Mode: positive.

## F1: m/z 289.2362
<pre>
pk 263.1166 0.07
pk 151.0960 0.14 (C6H15O4+)
pk 133.0855 0.11
pk 107.0699 0.35 (C4H11O3+)
pk 101.0593 0.06 (C5H9O2+)
pk 89.0594 1.00
pk 85.1009 0.30 (C6H13+)
pk 73.0283 0.05 (C3H5O2+)
pk 71.0853 0.39 (C5H11+)
pk 59.0490 0.07 (C3H7O+)
pk 57.0697 0.38 (C4H9+)
</pre>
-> Ion C16H33O4+, likely [M+H]+ of C16H32O4; structure open. Likely class: Organooxygen compounds. Confidence 0.79. RT = 19.3 min.
Chance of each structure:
  CCCCCCCCOCCOCCOCCOCCO as [M+H-H2O]+: 0.17
  CCCCCCCCC=COCCOCCOCCO as [M+H]+ (in silico): 0.12
  not listed: 0.71

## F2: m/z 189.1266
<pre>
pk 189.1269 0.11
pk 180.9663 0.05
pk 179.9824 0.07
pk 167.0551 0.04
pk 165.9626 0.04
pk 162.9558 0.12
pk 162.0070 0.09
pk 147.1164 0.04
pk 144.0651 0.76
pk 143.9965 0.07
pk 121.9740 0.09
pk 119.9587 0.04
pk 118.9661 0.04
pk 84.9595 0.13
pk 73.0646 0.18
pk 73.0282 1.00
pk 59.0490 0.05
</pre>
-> Best ion formula, uncertain: C13H17O+. The call may need more than this one scan. Much of the strong signal is not assigned to this ion. RT = 19.1 min

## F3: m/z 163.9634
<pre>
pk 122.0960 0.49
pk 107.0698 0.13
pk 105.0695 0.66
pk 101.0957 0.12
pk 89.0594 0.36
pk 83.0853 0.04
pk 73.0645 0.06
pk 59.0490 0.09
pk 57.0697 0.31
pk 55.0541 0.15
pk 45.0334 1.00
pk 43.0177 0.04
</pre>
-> No confident formula. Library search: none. RT = 19.5 min

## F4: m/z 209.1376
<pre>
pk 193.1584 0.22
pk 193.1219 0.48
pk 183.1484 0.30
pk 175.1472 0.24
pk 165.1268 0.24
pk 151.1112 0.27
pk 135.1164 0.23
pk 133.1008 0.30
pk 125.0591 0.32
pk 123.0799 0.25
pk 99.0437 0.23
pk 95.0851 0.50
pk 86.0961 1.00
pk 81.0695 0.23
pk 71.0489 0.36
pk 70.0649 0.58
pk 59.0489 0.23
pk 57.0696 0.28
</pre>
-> Fragments with one fitting formula: 86.0961 C5H12N+, 70.0649 C4H8N+, 59.0489 C3H7O+, 57.0696 C4H9+. No confident formula. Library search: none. RT = 19.4 min

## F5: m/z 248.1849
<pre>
pk 233.1529 0.11
pk 215.1421 0.04
pk 191.1424 0.05
pk 131.1061 0.10 (C7H15O2+)
pk 123.0800 0.05 (C8H11O+)
pk 117.0905 0.15 (C6H13O2+)
pk 101.0593 0.08 (C5H9O2+)
pk 73.0645 0.32 (C4H9O+)
pk 73.0281 0.19 (C3H5O2+)
pk 59.0489 1.00 (C3H7O+)
pk 57.0333 0.09 (C3H5O+)
</pre>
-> Best ion formula, uncertain: C12H26NO4+. Confidence 0.81. RT = 19.4 min

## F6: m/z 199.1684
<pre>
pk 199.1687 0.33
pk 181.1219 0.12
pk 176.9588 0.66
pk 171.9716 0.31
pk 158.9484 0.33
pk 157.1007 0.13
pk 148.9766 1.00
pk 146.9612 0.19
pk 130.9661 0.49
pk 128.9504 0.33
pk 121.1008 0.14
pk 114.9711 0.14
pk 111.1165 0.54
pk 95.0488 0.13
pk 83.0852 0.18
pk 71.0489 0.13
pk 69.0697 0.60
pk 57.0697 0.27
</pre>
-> Ion C12H23O2+, likely [M+H]+ of C12H22O2; structure open. Much of the strong signal is not assigned to this ion. RT = 19.2 min

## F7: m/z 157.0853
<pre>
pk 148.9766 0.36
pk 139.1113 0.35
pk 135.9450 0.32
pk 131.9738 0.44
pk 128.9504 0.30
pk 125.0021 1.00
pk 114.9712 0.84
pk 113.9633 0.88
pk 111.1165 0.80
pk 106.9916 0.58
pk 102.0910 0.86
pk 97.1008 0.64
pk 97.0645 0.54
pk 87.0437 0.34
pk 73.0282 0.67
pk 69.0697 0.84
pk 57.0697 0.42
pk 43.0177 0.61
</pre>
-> Precursor loses C2H4O2 to 97.0645. Fragments with one fitting formula: 97.1008 C7H13+, 97.0645 C6H9O+, 87.0437 C4H7O2+, 73.0282 C3H5O2+, 69.0697 C5H9+, 57.0697 C4H9+, 43.0177 C2H3O+. No confident formula. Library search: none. RT = 19.1 min

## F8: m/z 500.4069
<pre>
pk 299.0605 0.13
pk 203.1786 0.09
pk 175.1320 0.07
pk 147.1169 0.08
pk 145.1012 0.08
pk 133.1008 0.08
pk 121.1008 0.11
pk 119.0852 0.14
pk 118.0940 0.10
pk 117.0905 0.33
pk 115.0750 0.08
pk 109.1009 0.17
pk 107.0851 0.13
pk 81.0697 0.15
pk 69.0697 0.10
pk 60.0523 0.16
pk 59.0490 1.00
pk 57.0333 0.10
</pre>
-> Fragments with one fitting formula: 133.1008 C10H13+, 121.1008 C9H13+, 119.0852 C9H11+, 117.0905 C6H13O2+, 115.0750 C6H11O2+, 109.1009 C8H13+, 107.0851 C8H11+, 81.0697 C6H9+, 69.0697 C5H9+, 59.0490 C3H7O+, 57.0333 C3H5O+. Ranked ion formulas (unconfirmed): C32H54NO3+ (78% of fragment height). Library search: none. RT = 19.1 min

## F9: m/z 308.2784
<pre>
pk 286.1097 0.05
pk 219.8745 0.13
pk 201.8641 0.11
pk 151.0960 0.38 (C6H15O4+)
pk 133.0855 0.19
pk 117.0907 0.15 (C6H13O2+)
pk 115.0750 0.05 (C6H11O2+)
pk 107.0698 0.05 (C4H11O3+)
pk 101.0593 0.19 (C5H9O2+)
pk 89.0594 0.63
pk 87.0437 0.13 (C4H7O2+)
pk 85.1008 0.15 (C6H13+)
pk 73.0281 0.17 (C3H5O2+)
pk 71.0853 0.18 (C5H11+)
pk 59.0490 1.00 (C3H7O+)
pk 57.0697 0.16 (C4H9+)
pk 57.0333 0.06 (C3H5O+)
</pre>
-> Tentatively 2-[2-(2-decoxyethoxy)ethoxy]ethanol, CCCCCCCCCCOCCOCCOCCO or a related isomer (C16H34O4, [M+NH4]+). Likely class: Organooxygen compounds. Confidence 0.51. RT = 19.1 min.
Chance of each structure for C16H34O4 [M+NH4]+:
  2-[2-(2-decoxyethoxy)ethoxy]ethanol, CCCCCCCCCCOCCOCCOCCO: 0.14
  not listed: 0.86

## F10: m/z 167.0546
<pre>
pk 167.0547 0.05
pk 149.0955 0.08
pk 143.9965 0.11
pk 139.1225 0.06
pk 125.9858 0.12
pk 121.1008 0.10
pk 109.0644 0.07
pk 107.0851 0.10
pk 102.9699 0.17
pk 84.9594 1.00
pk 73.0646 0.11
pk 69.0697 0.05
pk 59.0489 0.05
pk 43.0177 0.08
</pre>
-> Fragments with one fitting formula: 43.0177 C2H3O+. No confident formula. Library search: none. RT = 19.0 min

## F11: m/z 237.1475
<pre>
pk 221.1528 0.09
pk 220.1771 0.06
pk 195.1221 0.58
pk 177.1115 0.08
pk 151.0961 0.07
pk 135.1166 0.06 (C10H15+)
pk 133.0855 0.51
pk 117.9581 0.12
pk 109.1009 0.08 (C8H13+)
pk 107.0700 0.07 (C4H11O3+)
pk 95.0851 0.09 (C7H11+)
pk 89.0594 1.00
pk 87.0438 0.14 (C4H7O2+)
pk 81.0696 0.09 (C6H9+)
pk 73.0282 0.39 (C3H5O2+)
pk 71.0489 0.07 (C4H7O+)
pk 59.0490 0.20 (C3H7O+)
pk 57.0696 0.07 (C4H9+)
</pre>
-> Ion C14H21O3+, likely [M+H]+ of C14H20O3; structure open. Confidence 0.90. RT = 19.2 min

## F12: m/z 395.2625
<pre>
pk 133.0855 0.07 (C6H13O3+)
pk 101.0593 1.00 (C5H9O2+)
pk 89.0594 0.15 (C4H9O2+)
pk 87.0437 0.42 (C4H7O2+)
pk 71.0853 0.05 (C5H11+)
pk 59.0489 0.14 (C3H7O+)
</pre>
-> Best ion formula, uncertain: C19H39O8+. The call may need more than this one scan. Confidence 0.53. RT = 19.5 min

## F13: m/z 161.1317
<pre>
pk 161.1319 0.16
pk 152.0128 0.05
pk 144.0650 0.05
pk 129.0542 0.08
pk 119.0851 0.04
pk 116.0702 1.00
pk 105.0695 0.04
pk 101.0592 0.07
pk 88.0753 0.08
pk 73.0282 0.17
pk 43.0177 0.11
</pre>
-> Composition C12H17+; not identified further. This ion alone may not settle the call. Much of the strong signal is not assigned to this ion. RT = 19.4 min

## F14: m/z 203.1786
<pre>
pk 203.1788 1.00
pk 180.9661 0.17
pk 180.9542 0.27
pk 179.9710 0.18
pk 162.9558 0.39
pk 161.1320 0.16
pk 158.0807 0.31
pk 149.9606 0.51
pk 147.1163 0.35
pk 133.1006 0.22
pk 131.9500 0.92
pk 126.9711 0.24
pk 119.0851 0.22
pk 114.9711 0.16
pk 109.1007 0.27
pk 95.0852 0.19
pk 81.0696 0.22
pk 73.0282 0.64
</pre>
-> Composition C15H23+; not identified further. Much of the strong signal is not assigned to this ion. RT = 19.2 min

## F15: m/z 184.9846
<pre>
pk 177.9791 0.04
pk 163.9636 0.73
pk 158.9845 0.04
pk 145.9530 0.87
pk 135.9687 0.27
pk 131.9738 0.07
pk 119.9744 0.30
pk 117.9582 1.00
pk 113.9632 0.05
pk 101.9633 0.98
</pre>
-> Reads as inorganic or metal-containing ion. Confidence 0.80. RT = 19.3 min

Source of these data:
Species: Archangium primigenium
MS platform: Orbitrap Fusion
This injection: method: Orbitrap Fusion
Data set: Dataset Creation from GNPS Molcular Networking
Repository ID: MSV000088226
